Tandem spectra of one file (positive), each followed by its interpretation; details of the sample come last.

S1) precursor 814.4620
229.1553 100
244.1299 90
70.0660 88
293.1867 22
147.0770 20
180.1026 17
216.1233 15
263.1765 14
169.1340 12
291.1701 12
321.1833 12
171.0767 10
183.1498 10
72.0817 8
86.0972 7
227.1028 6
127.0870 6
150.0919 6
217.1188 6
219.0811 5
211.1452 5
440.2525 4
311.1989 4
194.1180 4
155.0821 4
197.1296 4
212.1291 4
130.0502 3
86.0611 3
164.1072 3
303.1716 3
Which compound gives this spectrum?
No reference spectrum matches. No formula scored well. Low-mass fragments fit 171.0767 C7H11N2O3+, 169.1340 C9H17N2O+, 150.0919 C9H12NO+, 147.0770 C5H11N2O3+, 127.0870 C6H11N2O+, 86.0972 C5H12N+. tR 4.3 min.

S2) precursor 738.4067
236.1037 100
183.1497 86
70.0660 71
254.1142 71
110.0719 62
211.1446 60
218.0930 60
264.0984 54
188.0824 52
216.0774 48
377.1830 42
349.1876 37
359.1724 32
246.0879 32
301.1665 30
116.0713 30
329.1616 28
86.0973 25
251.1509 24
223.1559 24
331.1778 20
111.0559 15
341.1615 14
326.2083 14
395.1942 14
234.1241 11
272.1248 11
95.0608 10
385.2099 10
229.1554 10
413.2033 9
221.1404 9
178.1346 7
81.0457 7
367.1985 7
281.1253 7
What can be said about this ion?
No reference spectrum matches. No formula scored well. Low-mass fragments fit 116.0713 C5H10NO2+, 111.0559 C5H7N2O+, 110.0719 C5H8N3+, 95.0608 C5H7N2+, 86.0973 C5H12N+. Possible markers: 110.0719 (histidine immonium), 86.0973 (leucine or isoleucine immonium). tR 4.3 min.

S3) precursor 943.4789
284.1248 100 C12H18N3O5+
70.0660 85 C4H8N+
155.0819 62 C7H11N2O2+
186.1246 24 C8H16N3O2+
72.0816 23 C4H10N+
86.0973 18 C5H12N+
369.2139 18
256.1295 18 C11H18N3O4+
127.0869 17 C6H11N2O+
397.2091 17
229.1555 12 C11H21N2O3+
197.1287 10 C10H17N2O2+
102.0560 10 C4H8NO2+
214.1193 9 C9H16N3O3+
217.0826 8 C8H13N2O5+
187.0719 7 C7H11N2O4+
300.1542 6 C9H18N9O3+
141.1026 5 C7H13N2O+
185.1657 5 C10H21N2O+
229.1189 5 C10H17N2O4+
243.1350 5 C11H19N2O4+
169.0976 5 C8H13N2O2+
263.3009 4
874.2531 4
409.4393 4
569.0612 4
84.0452 3
242.0157 3
256.1060 3
What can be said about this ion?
Ion C40H67N10O16+, likely [M+H]+ of C40H66N10O16; structure open. Confidence 0.73. tR 4.3 min.

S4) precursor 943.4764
284.1248 100 C12H18N3O5+
70.0660 86 C4H8N+
155.0818 64 C7H11N2O2+
72.0816 24 C4H10N+
86.0973 24 C5H12N+
186.1243 20 C8H16N3O2+
369.2143 18
127.0870 18 C6H11N2O+
397.2090 17
256.1291 16
243.1354 9
229.1548 9 C11H21N2O3+
185.1657 9 C10H21N2O+
197.1298 8 C10H17N2O2+
141.1026 7 C7H13N2O+
102.0555 7 C4H8NO2+
187.0717 7 C7H11N2O4+
217.0828 6 C8H13N2O5+
202.0822 6 C7H12N3O4+
215.1390 5 C10H19N2O3+
244.1303 5 C10H18N3O4+
846.3923 5 C39H56N7O14+
325.0497 5
84.0456 4 C4H6NO+
758.3505 4
86.0607 4
143.1202 4
Identity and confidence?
Ion C40H67N10O16+, likely [M+H]+ of C40H66N10O16; structure open. Confidence 0.73. tR 4.3 min.

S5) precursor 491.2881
229.1553 100 C11H21N2O3+
70.0660 73 C4H8N+
136.0761 19 C8H10NO+
235.1446 10 C13H19N2O2+
72.0816 3
Annotation?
Ion formula probably C25H39N4O6+. Confidence 0.89. tR 4.3 min.

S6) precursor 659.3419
70.0660 100 C4H8N+
245.1130 87 C8H15N5O4+•
217.1341 25 C13H17N2O+
72.0816 7 C4H10N+
120.0812 6 C8H10N+
86.0973 6 C5H12N+
268.1660 5 C13H22N3O3+
171.1134 4
143.1182 4
148.0608 3
Identity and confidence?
Likely CC(NC(=O)C(N)C(C)C)C(=O)N1CCCC1C(=O)NC(Cc1ccccc1)C(=O)N1CCCC1C(=O)NC(CCC(=O)O)C(=O)O or a close isomer (C32H46N6O9, [M+H]+). Class: Carboxylic acids and derivatives. Confidence 0.74. tR 4.4 min.
Possible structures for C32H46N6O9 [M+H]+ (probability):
0.74 CC(NC(=O)C(N)C(C)C)C(=O)N1CCCC1C(=O)NC(Cc1ccccc1)C(=O)N1CCCC1C(=O)NC(CCC(=O)O)C(=O)O
0.26 none of these

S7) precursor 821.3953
245.1136 100 C10H17N2O5+
70.0660 65 C4H8N+
279.1344 18 C14H19N2O4+
251.1397 17 C13H19N2O3+
249.1238 17 C13H17N2O3+
221.1288 16 C12H17N2O2+
216.1236 15 C10H18NO4+
217.1345 14 C13H17N2O+
261.1241 14 C14H17N2O3+
180.1023 12 C10H14NO2+
223.1448 8 C12H19N2O2+
269.1500 6 C13H21N2O4+
150.0919 6 C9H12NO+
297.1444 4
489.2351 4
188.0921 4
152.0708 4
72.0817 4
205.1339 4
120.0816 4
315.1566 3
287.1611 3
233.1291 3
148.0607 3
What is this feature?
Ion formula probably C38H57N6O14+. Confidence 0.72. tR 4.4 min.

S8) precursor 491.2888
229.1553 100 C11H21N2O3+
70.0660 78 C4H8N+
136.0761 19 C8H10NO+
235.1446 10 C13H19N2O2+
72.0817 5 C4H10N+
86.0972 4
Best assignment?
Ion formula probably C25H39N4O6+. Confidence 0.89. tR 4.4 min.

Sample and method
Species: Akkermansia muciniphila
Instrument: Q Exactive
Study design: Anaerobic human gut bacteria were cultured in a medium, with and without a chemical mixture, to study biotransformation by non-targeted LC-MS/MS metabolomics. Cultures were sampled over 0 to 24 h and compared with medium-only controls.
Time: 24 h
Strain: ATCC BAA-835
Method: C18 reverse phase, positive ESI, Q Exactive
Treatment: chemical mixture added
Extract: methanol-water 1:1
Study: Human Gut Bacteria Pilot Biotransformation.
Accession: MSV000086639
